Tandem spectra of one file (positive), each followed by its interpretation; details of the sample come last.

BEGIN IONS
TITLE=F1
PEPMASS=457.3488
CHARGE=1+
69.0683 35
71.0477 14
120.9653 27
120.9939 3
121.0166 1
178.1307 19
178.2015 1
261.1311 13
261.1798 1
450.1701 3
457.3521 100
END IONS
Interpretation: Best ion formula, uncertain: C24H50NaO6+. A better scan would help confirm this. RT = 5.9 min

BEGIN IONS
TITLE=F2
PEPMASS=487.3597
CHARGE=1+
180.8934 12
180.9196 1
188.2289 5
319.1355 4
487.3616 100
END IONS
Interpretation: Best ion formula, uncertain: C25H52NaO7+. A better scan would help confirm this. RT = 5.6 min

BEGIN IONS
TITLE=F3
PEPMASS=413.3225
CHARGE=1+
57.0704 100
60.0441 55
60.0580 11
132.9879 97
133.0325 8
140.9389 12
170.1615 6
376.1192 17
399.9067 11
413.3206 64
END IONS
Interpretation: By mass alone: 60.0441 C2H6NO+, 57.0704 C4H9+. No formula scored well. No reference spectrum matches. RT = 5.4 min

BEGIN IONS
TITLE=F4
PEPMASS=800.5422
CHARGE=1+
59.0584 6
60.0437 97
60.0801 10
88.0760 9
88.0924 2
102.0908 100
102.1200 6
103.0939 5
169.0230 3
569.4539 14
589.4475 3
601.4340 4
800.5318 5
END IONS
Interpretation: By mass alone: 88.0760 C4H10NO+, 60.0801 C3H10N+, 60.0437 C2H6NO+. No formula scored well. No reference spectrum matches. RT = 9.7 min

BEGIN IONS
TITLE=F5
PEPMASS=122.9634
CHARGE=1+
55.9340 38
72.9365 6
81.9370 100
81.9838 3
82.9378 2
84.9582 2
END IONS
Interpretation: Reads as inorganic or metal-containing ion. RT = 10.0 min

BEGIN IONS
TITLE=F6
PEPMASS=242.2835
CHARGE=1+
43.0529 25 C3H7+
55.0536 4
57.0695 100 C4H9+
71.0852 18 C5H11+
85.0998 6 C6H13+
114.9557 30
160.9468 6
164.8796 7
172.8615 9
201.9555 8
236.8021 8
242.2843 5 precursor
END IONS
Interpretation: Ion formula C16H36N+; adduct and structure open. Likely class: Organonitrogen compounds. A better scan would help confirm this. RT = 9.9 min

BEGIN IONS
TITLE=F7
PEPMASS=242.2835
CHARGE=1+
41.0378 35 C3H5+
43.0541 100 C3H7+
43.0940 2
43.1076 4
43.1802 4
57.0696 58 C4H9+
57.2914 4
80.4528 5
168.7719 3
END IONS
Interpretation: Ion formula C16H36N+; adduct and structure open. RT = 5.9 min

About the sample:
Source: Thapsia garganica
Preparation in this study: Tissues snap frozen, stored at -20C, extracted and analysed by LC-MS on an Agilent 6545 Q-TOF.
Data set: Thapsia Chemical Defense
